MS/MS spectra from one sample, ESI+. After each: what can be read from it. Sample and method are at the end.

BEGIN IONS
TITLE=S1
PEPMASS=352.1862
70.0654 16 C4H8N+
86.0978 100
123.0428 15 C5H5N3O+•
136.0732 74
143.1177 96 C7H15N2O+
165.0503 46 C4H9N2O5+
171.1122 21 C8H15N2O2+
182.0823 79 C9H12NO3+
239.0685 32
334.1510 18 C17H22N2O5+•
END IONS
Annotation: Composition C17H26N3O5+; not identified further. tR 5.4 min.

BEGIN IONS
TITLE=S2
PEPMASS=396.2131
86.0978 85
125.1072 34 C7H13N2+
136.0749 46 C8H10NO+
142.1257 57
152.1045 42
165.0562 54 C12H7N+•
182.0841 100 C12H10N2+•
187.1457 91
215.1374 56 C10H19N2O3+
283.1319 87 C18H19O3+
END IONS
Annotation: Tentatively Ile-Thr-Tyr, CCC(C)C(N)C(=O)NC(C(=O)NC(Cc1ccc(O)cc1)C(=O)O)C(C)O or a related isomer (C19H29N3O6, [M+H]+). Class: Polypeptides. tR 5.4 min.

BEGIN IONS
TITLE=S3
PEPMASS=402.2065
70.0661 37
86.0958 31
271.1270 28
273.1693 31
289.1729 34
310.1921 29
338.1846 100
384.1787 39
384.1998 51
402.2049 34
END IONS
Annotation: Ion formula probably C17H29N4O7+. What was isolated is the M+1 isotope of that ion. tR 5.4 min.

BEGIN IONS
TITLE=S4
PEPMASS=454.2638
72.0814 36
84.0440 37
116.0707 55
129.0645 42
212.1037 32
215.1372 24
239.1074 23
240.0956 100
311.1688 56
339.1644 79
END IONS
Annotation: Small ions: 116.0707 C5H10NO2+, 84.0440 C4H6NO+, 72.0814 C4H10N+. Often a marker: 84.0440 (glutamate or glutamine fragment); isomers are possible. tR 5.4 min.

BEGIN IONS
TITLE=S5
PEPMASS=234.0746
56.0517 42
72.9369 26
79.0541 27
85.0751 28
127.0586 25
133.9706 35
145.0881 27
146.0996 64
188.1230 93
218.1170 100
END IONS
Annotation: Small ions: 85.0751 C4H9N2+, 79.0541 C6H7+. tR 5.4 min.

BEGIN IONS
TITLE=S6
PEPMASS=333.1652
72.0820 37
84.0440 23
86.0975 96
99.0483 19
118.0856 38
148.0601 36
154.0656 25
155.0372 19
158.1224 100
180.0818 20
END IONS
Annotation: Small ions: 118.0856 C5H12NO2+, 86.0975 C5H12N+, 84.0440 C4H6NO+, 72.0820 C4H10N+. Often a marker: 86.0975 (leucine or isoleucine immonium), 84.0440 (glutamate or glutamine fragment); isomers are possible. tR 5.4 min.

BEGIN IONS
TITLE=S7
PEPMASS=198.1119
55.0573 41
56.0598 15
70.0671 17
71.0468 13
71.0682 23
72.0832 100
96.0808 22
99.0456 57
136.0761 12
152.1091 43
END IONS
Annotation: Ion formula probably C10H16NO3+. Some main peaks are unassigned, so the spectrum may be mixed. tR 5.4 min.

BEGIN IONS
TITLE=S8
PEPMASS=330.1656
60.0461 19
84.0447 47 C4H6NO+
86.0984 100
126.0546 33 C6H8NO2+
132.1026 36 C6H14NO2+
181.0591 18
186.0726 16 C3H12N3O6+
201.1255 20 C12H15N3+•
259.1631 20
312.1552 20 C14H22N3O5+
END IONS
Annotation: Ion formula probably C14H24N3O6+. tR 5.4 min.

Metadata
Source given for the study: vinegar
Instrument: Agilent 5977B,  TripleTOF5600
Run details: material: commercial vinegar
Study: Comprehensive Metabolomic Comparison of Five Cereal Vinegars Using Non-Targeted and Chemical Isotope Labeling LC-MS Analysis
